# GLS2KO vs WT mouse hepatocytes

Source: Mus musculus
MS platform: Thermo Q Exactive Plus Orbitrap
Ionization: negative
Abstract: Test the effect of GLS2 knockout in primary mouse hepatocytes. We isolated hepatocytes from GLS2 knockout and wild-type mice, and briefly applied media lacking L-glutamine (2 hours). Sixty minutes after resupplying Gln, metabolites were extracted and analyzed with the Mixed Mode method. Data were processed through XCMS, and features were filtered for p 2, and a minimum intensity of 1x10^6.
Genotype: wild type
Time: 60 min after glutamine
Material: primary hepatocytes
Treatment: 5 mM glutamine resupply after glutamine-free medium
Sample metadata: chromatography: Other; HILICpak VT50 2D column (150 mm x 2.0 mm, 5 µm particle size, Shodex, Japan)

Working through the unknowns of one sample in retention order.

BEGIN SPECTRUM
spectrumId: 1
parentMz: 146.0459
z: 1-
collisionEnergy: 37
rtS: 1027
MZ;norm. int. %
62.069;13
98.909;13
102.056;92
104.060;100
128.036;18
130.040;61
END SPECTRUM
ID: The ion is C5H8NO4-. Much of the strong signal is not assigned to this ion.

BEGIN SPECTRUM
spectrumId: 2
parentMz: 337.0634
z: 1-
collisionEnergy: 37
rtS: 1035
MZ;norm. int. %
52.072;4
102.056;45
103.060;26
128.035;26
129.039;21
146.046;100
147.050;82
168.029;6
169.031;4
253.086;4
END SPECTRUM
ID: Unknown.

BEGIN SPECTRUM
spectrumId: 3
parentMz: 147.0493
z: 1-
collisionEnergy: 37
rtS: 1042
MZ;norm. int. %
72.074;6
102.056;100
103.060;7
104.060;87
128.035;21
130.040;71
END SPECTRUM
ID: The ion is C5H8NO4-. What was isolated is the M+1 isotope of that ion.

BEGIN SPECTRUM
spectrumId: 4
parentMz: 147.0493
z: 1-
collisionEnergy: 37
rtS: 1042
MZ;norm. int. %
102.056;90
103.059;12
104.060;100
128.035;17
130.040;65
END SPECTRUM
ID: The ion is C5H8NO4-. What was isolated is the M+1 isotope of that ion.

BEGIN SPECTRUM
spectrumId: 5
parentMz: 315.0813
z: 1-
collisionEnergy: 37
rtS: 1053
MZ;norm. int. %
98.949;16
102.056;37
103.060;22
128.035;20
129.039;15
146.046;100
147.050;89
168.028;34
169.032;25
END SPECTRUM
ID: Unknown.

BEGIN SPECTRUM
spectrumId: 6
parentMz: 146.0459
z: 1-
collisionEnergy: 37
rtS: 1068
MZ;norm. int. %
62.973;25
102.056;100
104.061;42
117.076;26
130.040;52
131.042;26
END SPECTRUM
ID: [M-H]- of C5H9NO4, probably glutamic acid, NC(CCC(=O)O)C(=O)O. Much of the strong signal is not assigned to this ion.

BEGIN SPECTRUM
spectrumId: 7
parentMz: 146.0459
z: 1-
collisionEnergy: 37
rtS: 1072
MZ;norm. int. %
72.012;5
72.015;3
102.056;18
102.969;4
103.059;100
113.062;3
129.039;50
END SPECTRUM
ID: The ion is C5H8NO4-. This scan alone may not settle the call. Much of the strong signal is not assigned to this ion.

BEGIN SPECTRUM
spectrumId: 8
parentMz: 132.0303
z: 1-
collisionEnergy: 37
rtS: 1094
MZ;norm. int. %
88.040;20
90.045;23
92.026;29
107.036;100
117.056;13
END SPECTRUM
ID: Likely formula C4H7NO4 ([M-H]-, ion C4H6NO4-). Much of the strong signal is not assigned to this ion.

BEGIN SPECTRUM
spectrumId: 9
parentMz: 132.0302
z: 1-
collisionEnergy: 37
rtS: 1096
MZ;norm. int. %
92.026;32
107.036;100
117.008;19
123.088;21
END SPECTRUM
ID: Best ion formula, uncertain: C4H6NO4-. Much of the strong signal is not assigned to this ion.

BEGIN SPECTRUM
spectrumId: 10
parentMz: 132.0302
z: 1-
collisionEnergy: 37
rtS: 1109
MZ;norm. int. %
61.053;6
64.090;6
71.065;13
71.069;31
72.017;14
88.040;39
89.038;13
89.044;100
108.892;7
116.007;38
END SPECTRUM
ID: The ion is C4H6NO4-. Much of the strong signal is not assigned to this ion.

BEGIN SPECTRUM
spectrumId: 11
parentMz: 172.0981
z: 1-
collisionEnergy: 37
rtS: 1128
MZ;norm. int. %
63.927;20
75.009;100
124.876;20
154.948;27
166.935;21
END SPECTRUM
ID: Likely formula C8H15NO3 ([M-H]-, ion C8H14NO3-). Confidence 0.84.
Peak assignments: 75.009 C2H3O3- (C6H11N lost)

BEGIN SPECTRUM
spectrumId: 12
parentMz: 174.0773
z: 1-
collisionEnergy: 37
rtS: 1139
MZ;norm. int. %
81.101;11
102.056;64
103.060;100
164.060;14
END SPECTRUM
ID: Likely formula C7H13NO4 ([M-H]-, ion C7H12NO4-). Much of the strong signal is not assigned to this ion.

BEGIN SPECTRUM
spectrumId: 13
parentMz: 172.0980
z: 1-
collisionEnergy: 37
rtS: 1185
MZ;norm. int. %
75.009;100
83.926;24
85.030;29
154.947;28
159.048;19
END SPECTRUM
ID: Likely formula C8H15NO3 ([M-H]-, ion C8H14NO3-). Confidence 0.88.
Peak assignments: 75.009 C2H3O3- (C6H11N lost) | 85.030 C4H5O2- (C4H9NO lost)

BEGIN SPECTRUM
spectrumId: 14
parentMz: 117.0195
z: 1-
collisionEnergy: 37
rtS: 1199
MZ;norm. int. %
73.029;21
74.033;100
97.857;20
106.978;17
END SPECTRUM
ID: Likely formula C4H6O4 ([M-H]-, ion C4H5O4-). Much of the strong signal is not assigned to this ion.

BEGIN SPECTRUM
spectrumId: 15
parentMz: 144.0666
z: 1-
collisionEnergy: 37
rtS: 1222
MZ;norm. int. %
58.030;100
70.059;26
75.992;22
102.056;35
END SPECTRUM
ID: Tentatively 4-acetamidobutanoate, CC(=O)NCCCC(=O)O (C6H11NO3, [M-H]-). Class: Carboxylic acids and derivatives. Confidence 0.60.
Peak assignments: 58.030 C2H4NO- (C4H6O2 lost) | 102.056 C4H8NO2- (C2H2O lost)
Chance of each structure for C6H11NO3 [M-H]-: 4-acetamidobutanoate, CC(=O)NCCCC(=O)O (0.60) | 2-acetamidobutanoic acid, CCC(NC(C)=O)C(=O)O (0.05) | not listed (0.35)
